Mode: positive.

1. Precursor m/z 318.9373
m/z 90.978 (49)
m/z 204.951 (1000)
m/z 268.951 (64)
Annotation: Reads as inorganic or metal-containing ion. CE 35.

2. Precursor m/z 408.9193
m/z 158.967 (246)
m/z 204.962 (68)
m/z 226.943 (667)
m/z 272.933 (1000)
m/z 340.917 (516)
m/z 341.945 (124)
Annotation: Reads as inorganic or metal-containing ion. CE 35.

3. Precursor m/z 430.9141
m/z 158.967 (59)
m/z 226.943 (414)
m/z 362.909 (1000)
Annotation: Reads as inorganic or metal-containing ion. CE 35.

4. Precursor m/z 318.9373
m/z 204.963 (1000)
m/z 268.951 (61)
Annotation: Reads as inorganic or metal-containing ion. CE 35.

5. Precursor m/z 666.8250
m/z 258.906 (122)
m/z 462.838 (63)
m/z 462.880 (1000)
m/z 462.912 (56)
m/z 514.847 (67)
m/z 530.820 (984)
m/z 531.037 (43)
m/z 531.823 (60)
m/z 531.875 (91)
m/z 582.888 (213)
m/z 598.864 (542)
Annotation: Reads as inorganic or metal-containing ion. CE 35.

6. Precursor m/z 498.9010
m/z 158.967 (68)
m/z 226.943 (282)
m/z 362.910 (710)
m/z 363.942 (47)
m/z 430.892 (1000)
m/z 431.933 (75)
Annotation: Reads as inorganic or metal-containing ion. CE 35.

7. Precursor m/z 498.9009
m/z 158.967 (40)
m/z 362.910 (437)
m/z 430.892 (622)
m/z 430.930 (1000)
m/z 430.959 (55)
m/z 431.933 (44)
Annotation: Reads as inorganic or metal-containing ion. CE 35.

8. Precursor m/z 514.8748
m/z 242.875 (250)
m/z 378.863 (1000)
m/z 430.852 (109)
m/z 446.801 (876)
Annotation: Reads as inorganic or metal-containing ion. CE 35.

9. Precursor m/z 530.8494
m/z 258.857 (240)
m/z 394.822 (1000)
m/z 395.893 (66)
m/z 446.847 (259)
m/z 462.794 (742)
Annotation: Reads as inorganic or metal-containing ion. CE 35.

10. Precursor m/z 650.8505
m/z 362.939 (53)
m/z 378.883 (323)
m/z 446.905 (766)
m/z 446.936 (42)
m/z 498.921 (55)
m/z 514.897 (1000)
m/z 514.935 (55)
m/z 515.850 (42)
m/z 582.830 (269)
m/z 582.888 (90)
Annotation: Reads as inorganic or metal-containing ion. CE 35.

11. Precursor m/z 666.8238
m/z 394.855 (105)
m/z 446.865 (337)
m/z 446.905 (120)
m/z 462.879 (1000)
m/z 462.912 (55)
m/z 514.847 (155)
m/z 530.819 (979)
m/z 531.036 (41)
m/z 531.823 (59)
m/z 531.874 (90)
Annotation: Reads as inorganic or metal-containing ion. CE 35.

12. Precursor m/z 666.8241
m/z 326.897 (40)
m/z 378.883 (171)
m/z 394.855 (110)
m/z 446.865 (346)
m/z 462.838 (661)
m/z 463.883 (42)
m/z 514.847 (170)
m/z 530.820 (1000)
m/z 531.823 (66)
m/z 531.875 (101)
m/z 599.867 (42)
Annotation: Reads as inorganic or metal-containing ion. CE 35.

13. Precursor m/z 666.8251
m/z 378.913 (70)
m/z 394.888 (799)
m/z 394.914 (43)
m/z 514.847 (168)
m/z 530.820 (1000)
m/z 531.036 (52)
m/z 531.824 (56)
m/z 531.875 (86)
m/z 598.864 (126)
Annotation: Reads as inorganic or metal-containing ion. CE 35.

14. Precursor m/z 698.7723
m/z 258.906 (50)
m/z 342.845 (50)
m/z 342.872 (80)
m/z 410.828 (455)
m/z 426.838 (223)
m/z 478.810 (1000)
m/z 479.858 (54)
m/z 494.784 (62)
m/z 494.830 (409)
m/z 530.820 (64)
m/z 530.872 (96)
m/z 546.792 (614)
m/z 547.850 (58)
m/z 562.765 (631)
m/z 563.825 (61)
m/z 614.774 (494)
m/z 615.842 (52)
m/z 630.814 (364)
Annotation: Reads as inorganic or metal-containing ion. CE 35.

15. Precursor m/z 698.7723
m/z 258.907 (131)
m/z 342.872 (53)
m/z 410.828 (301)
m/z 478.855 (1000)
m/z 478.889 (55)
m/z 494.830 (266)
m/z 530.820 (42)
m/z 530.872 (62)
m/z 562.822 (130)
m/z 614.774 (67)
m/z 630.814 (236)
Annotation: Reads as inorganic or metal-containing ion. CE 35.

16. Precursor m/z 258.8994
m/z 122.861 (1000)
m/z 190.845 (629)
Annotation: Reads as inorganic or metal-containing ion. This scan alone may not settle the call. CE 35.

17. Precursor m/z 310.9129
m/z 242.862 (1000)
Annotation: Reads as inorganic or metal-containing ion. CE 35.

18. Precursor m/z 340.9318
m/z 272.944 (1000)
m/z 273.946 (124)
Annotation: Reads as inorganic or metal-containing ion. CE 35.

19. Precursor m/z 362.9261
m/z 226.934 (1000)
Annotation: Reads as inorganic or metal-containing ion. This scan alone may not settle the call. CE 35.

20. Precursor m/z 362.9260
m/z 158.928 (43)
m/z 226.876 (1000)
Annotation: Reads as inorganic or metal-containing ion. This scan alone may not settle the call. CE 35.

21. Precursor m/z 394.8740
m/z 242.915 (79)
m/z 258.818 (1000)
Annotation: Reads as inorganic or metal-containing ion. CE 35.

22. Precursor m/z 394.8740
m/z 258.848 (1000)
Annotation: Reads as inorganic or metal-containing ion. CE 35.

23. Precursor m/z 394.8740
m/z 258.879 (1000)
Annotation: Reads as inorganic or metal-containing ion. CE 35.

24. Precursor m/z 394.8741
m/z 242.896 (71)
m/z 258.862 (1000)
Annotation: Reads as inorganic or metal-containing ion. CE 35.

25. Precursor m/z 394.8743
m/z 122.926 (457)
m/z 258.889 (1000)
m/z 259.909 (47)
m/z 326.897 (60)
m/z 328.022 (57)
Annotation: Reads as inorganic or metal-containing ion. CE 35.
